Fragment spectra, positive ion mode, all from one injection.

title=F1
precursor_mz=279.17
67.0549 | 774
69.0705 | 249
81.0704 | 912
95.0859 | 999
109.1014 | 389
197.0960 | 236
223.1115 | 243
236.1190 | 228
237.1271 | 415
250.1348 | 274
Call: Small ions: 109.1014 C8H13+, 95.0859 C7H11+, 81.0704 C6H9+, 69.0705 C5H9+, 67.0549 C5H7+. RT = 299 s

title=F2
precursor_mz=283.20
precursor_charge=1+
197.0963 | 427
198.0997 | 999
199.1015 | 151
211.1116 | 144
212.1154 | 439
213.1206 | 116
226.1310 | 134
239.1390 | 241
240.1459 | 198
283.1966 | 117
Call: Not annotated. RT = 305 s

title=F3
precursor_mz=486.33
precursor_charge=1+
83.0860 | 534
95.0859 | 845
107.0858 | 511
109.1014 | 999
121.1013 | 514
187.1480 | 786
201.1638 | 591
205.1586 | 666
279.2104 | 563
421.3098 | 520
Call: C30H45O5+; most likely C30H44O5 as [M+H]+. No structure assigned. The selected precursor is its M+1 isotope peak. RT = 289 s

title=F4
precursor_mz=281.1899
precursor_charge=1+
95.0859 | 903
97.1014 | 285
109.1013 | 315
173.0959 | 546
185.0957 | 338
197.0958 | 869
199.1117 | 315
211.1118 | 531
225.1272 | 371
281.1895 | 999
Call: Small ions: 109.1013 C8H13+, 97.1014 C7H13+, 95.0859 C7H11+. RT = 280 s

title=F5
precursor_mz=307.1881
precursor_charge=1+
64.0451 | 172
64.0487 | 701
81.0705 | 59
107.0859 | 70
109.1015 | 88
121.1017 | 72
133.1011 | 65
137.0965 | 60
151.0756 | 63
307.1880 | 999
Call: Small ions: 137.0965 C9H13O+, 109.1015 C8H13+, 107.0859 C8H11+, 81.0705 C6H9+. RT = 292 s

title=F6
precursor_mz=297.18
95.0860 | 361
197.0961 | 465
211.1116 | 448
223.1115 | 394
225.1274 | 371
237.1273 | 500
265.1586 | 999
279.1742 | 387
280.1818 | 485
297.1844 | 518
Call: Small ions: 95.0860 C7H11+. RT = 296 s

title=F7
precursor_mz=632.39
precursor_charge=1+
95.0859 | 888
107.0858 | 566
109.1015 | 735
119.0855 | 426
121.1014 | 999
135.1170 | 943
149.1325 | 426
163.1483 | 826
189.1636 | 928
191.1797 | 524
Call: Small ions: 163.1483 C12H19+, 149.1325 C11H17+, 119.0855 C9H11+, 109.1015 C8H13+, 107.0858 C8H11+, 95.0859 C7H11+. RT = 278 s

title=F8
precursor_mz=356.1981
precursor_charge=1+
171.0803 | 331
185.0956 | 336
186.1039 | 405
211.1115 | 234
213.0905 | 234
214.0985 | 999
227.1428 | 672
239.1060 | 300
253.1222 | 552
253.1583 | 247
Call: Not annotated. RT = 296 s

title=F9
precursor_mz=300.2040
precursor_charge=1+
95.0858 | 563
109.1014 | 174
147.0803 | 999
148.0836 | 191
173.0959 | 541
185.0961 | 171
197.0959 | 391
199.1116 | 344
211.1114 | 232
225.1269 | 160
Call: The ion is C20H27O2+. The selected precursor is its M+1 isotope peak. RT = 279 s

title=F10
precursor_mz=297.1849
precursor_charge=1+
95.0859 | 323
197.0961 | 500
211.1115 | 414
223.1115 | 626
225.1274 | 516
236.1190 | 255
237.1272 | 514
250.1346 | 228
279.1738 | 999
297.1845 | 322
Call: Small ions: 95.0859 C7H11+. RT = 285 s

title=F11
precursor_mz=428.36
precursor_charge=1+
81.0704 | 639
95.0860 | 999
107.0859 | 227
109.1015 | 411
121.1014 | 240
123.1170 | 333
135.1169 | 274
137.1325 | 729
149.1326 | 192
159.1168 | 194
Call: Best ion formula, uncertain: C29H47O2+. The selected precursor is its M+1 isotope peak. RT = 306 s

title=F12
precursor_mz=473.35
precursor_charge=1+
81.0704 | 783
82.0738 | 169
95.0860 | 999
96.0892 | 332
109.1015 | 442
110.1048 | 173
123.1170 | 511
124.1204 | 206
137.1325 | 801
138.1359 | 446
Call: Small ions: 137.1325 C10H17+, 109.1015 C8H13+, 95.0860 C7H11+, 81.0704 C6H9+. RT = 281 s

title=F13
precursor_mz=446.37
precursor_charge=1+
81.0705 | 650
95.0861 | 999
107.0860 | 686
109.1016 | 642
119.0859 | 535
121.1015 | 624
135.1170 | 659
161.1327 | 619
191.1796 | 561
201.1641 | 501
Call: The ion is C29H49O3+. The selected precursor is its M+1 isotope peak. RT = 306 s

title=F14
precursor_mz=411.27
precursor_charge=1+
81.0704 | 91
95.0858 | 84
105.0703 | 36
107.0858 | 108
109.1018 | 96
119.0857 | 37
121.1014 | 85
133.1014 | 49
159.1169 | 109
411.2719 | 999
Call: Small ions: 159.1169 C12H15+, 119.0857 C9H11+, 109.1018 C8H13+, 107.0858 C8H11+, 105.0703 C8H9+, 95.0858 C7H11+, 81.0704 C6H9+. RT = 279 s

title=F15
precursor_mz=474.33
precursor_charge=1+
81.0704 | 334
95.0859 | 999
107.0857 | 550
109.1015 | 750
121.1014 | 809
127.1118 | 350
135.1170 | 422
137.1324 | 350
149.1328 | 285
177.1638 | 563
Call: The ion is C29H45O5+. The selected precursor is its M+1 isotope peak. RT = 303 s

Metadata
Organism or sample type: Euphorbiaceae
Acquired on: Q-Exactive Plus
Preparation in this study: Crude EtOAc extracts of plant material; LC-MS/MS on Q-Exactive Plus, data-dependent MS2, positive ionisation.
Extract: ethyl acetate
Method: Q-Exactive Plus, ddMS2, positive mode
Setting: New Caledonia
Material: plant crude extract
Project: New Caledonian Euphorbiaceae part2
